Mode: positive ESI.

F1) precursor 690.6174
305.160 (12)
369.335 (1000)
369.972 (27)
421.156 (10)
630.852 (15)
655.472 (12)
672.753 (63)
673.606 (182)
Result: Tentative composition C47H80NO2+. A better scan would help confirm this. Retention 28.2 min.

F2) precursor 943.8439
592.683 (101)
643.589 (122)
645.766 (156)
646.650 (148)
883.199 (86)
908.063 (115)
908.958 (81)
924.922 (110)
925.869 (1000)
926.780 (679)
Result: Tentative composition C59H111N2O6+. Another ion of the same compound would help confirm this. Retention 28.3 min.

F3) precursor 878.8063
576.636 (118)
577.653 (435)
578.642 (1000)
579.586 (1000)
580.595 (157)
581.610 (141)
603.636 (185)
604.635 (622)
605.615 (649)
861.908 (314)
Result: Tentative composition C55H106NO6+. What was isolated is the M+2 isotope of that ion. Retention 28.3 min.

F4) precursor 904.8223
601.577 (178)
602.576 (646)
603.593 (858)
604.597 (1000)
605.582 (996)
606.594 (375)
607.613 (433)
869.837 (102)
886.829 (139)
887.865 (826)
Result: Tentative composition C57H108NO6+. What was isolated is the M+2 isotope of that ion. Retention 28.3 min.

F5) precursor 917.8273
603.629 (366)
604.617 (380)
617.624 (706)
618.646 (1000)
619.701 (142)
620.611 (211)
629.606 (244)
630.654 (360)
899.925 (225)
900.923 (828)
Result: Tentative composition C57H109N2O6+. Another ion of the same compound would help confirm this. Retention 28.3 min.

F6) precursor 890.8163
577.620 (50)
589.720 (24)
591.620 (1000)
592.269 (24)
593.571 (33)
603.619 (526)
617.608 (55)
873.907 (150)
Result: The ion is C56H108NO6+. A better scan would help confirm this. Retention 28.4 min.

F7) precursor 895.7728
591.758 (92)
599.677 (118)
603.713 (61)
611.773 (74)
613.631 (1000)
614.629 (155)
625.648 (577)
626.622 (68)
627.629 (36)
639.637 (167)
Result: Likely formula C56H104O6 ([M+Na]+, ion C56H104NaO6+). Class: Glycerolipids. A better scan would help confirm this. Retention 28.4 min.
Annotated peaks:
  613.631: C43H81O+
  625.648: C41H85O3+

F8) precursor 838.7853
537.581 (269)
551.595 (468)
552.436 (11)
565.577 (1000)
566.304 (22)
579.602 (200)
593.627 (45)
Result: The ion is C52H104NO6+. A better scan would help confirm this. Retention 28.4 min.

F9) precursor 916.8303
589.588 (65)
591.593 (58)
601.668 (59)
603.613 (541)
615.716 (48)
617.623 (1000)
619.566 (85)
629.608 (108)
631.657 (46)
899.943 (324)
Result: Tentative composition C58H110NO6+. Retention 28.4 min.
Annotated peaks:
  617.623: C42H81O2+
  619.566: C40H75O4+
  629.608: C39H81O5+

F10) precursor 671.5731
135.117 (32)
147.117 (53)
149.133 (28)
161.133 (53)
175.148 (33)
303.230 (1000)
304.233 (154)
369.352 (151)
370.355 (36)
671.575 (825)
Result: Tentatively the lipid CE 18:2 (C45H76O2, [M+Na]+). Retention 28.5 min.
Annotated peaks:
  147.117: C11H15+
  161.133: C12H17+
  303.230: C18H32NaO2+
  369.352: C27H45+
  671.575: C45H76NaO2+ precursor

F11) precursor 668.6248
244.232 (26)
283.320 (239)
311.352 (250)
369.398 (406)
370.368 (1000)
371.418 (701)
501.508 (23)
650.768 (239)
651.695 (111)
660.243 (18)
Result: Tentative composition C45H80NO2+. What was isolated is the M+2 isotope of that ion. Retention 28.5 min.

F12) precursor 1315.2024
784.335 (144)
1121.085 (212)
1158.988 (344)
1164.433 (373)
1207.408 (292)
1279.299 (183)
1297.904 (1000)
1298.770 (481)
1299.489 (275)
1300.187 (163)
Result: Tentative composition C90H156NO4+. Another ion of the same compound would help confirm this. Much of the strong signal is not assigned to this ion. Retention 28.5 min.

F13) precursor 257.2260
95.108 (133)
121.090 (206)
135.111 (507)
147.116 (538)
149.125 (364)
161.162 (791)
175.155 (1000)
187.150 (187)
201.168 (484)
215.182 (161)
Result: The ion is C19H29+. A better scan would help confirm this. Much of the strong signal is not assigned to this ion. Retention 28.6 min.

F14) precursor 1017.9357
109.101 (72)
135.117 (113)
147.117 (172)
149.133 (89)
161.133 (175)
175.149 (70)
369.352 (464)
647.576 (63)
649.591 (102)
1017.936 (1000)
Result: Small ions: 161.133 C12H17+, 149.133 C11H17+, 147.117 C11H15+, 135.117 C10H15+, 109.101 C8H13+. Retention 28.6 min.

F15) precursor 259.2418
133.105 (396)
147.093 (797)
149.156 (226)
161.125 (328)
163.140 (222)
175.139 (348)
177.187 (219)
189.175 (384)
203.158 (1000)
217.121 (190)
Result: The ion is C19H31+. A better scan would help confirm this. Much of the strong signal is not assigned to this ion. Retention 28.6 min.

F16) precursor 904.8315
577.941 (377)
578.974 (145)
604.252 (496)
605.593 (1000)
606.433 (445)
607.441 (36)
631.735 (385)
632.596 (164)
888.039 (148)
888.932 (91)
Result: Tentative composition C57H110NO6+. Much of the strong signal is not assigned to this ion. Retention 28.7 min.

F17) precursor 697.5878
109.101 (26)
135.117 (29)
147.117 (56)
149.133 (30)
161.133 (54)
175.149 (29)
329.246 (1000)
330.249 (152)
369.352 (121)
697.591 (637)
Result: Likely formula C47H78O2 ([M+Na]+, ion C47H78NaO2+). Class: Steroids and steroid derivatives. Retention 28.7 min.
Annotated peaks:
  147.117: C11H15+
  161.133: C12H17+
  329.246: C20H34NaO2+
  369.352: C27H45+
  697.591: C47H78NaO2+ precursor

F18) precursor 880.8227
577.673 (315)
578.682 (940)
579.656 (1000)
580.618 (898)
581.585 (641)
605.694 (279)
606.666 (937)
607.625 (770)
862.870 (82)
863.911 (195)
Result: Tentative composition C55H108NO6+. What was isolated is the M+2 isotope of that ion. Retention 28.7 min.

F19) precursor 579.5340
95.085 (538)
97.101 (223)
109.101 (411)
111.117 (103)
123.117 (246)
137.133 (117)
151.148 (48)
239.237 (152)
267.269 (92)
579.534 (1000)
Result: Tentative composition C37H71O4+. Retention 28.8 min.
Annotated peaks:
  95.085: C7H11+
  97.101: C7H13+
  109.101: C8H13+
  111.117: C8H15+
  123.117: C9H15+
  137.133: C10H17+
  151.148: C11H19+
  239.237: C16H31O+
  267.269: C18H35O+
  579.534: C37H71O4+ precursor

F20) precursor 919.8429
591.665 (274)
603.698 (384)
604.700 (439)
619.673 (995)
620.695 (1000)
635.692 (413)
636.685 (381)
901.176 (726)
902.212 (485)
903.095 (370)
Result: Tentative composition C57H111N2O6+. Another ion of the same compound would help confirm this. Retention 28.8 min.

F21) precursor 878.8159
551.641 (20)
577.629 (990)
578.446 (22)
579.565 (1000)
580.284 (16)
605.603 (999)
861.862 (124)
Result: Tentative composition C55H108NO6+. A better scan would help confirm this. Retention 28.8 min.

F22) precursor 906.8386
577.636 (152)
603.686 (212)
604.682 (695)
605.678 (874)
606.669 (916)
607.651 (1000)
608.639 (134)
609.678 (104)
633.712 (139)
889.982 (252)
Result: Tentative composition C57H110NO6+. What was isolated is the M+2 isotope of that ion. Retention 28.8 min.

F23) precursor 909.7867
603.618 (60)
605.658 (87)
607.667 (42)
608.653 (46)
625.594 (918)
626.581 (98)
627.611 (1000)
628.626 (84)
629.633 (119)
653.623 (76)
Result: The ion is C57H106NaO6+. A better scan would help confirm this. Retention 28.8 min.

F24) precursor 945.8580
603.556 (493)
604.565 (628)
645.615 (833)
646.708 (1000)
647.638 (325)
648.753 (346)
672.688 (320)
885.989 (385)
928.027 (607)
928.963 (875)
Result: Tentative composition C59H113N2O6+. Another ion of the same compound would help confirm this. Retention 28.9 min.
Annotated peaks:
  603.556: C36H75O6+
  604.565: C39H74NO3+
  645.615: C38H81N2O5+

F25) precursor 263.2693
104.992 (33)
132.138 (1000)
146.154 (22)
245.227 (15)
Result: Tentative composition C14H35N2O2+. Retention 29.0 min.
Annotated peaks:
  132.138: C7H18NO+ loss of C7H17NO

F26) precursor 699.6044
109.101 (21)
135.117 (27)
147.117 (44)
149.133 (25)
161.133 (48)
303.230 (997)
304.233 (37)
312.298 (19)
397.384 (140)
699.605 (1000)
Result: [M+Na]+ of C47H80O2; probably SE 29:1/18:2, CCCCCC=CCC=CCCCCCCCC(=O)OC1CCC2(C)C(=CCC3C2CCC2(C)C(C(C)CCC(CC)C(C)C)CCC32)C1 or a near isomer. Class: Steroids and steroid derivatives. Retention 29.1 min.
Annotated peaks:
  147.117: C11H15+
  161.133: C12H17+
  303.230: C18H32NaO2+
  397.384: C29H49+
  699.605: C47H80NaO2+ precursor
Ranked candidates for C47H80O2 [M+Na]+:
  SE 29:1/18:2, CCCCCC=CCC=CCCCCCCCC(=O)OC1CCC2(C)C(=CCC3C2CCC2(C)C(C(C)CCC(CC)C(C)C)CCC32)C1 (0.79)
  other (0.21)

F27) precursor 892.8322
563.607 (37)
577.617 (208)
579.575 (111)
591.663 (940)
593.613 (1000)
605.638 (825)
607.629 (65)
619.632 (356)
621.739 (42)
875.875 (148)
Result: Tentative composition C56H110NO6+. A better scan would help confirm this. Retention 29.1 min.

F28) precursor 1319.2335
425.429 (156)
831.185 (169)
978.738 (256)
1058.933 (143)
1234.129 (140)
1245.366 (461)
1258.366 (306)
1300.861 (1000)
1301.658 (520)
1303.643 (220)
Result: Tentative composition C90H160NO4+. Another ion of the same compound would help confirm this. Retention 29.2 min.

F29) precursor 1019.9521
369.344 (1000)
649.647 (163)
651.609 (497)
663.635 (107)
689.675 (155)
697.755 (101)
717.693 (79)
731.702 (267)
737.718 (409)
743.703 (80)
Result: Tentative composition C72H123O2+. A better scan would help confirm this. Retention 29.3 min.

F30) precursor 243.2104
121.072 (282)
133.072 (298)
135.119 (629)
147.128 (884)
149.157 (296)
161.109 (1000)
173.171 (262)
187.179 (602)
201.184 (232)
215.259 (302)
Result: The ion is C18H27+. A better scan would help confirm this. Much of the strong signal is not assigned to this ion. Retention 29.3 min.

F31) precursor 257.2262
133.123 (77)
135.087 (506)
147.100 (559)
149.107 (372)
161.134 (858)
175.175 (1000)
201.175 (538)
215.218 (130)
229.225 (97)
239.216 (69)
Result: The ion is C19H29+. A better scan would help confirm this. Much of the strong signal is not assigned to this ion. Retention 29.3 min.

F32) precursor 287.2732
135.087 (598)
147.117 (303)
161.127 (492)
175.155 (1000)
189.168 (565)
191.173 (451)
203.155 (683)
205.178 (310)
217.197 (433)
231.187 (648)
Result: Small ions: 147.117 C11H15+. Retention 29.3 min.

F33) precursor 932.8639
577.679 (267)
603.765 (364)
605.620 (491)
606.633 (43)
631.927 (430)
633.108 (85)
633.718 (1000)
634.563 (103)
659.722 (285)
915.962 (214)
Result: Tentative composition C59H114NO6+. Retention 29.4 min.

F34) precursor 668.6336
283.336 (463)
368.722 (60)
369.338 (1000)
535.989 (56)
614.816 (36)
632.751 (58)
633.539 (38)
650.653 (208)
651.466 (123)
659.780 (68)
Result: Tentative composition C45H82NO2+. Retention 29.4 min.
Annotated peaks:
  283.336: C20H43+
  369.338: C26H43N+•

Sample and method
Acquired on: LTQ Velos ETD
Sample: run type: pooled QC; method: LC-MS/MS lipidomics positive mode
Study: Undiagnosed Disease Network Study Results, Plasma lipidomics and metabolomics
